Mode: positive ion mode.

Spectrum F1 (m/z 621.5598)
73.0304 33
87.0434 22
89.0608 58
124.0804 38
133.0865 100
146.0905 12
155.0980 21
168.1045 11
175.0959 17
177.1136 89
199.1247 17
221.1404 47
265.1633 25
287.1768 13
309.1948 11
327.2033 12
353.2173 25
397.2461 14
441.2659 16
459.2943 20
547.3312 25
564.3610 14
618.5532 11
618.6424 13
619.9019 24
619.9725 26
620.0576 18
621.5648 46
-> Low-mass fragments fit 133.0865 C6H13O3+, 87.0434 C4H7O2+. No formula scored well. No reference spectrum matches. RT = 15 s

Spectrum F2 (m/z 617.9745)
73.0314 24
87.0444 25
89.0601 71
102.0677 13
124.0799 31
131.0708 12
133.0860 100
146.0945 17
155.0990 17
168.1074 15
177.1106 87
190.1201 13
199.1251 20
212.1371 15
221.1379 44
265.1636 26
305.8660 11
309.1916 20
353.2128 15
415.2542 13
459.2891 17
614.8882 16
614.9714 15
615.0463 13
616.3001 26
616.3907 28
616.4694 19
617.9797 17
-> Low-mass fragments fit 133.0860 C6H13O3+, 131.0708 C6H11O3+, 89.0601 C4H9O2+, 87.0444 C4H7O2+. No formula scored well. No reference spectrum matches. RT = 15 s

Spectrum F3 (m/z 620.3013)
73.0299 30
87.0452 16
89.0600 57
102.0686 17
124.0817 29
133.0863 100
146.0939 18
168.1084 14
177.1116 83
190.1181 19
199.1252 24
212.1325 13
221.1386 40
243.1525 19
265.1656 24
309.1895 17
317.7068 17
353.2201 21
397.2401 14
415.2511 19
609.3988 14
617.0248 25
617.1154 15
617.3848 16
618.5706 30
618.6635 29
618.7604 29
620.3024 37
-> Low-mass fragments fit 133.0863 C6H13O3+, 89.0600 C4H9O2+. No formula scored well. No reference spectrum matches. RT = 15 s

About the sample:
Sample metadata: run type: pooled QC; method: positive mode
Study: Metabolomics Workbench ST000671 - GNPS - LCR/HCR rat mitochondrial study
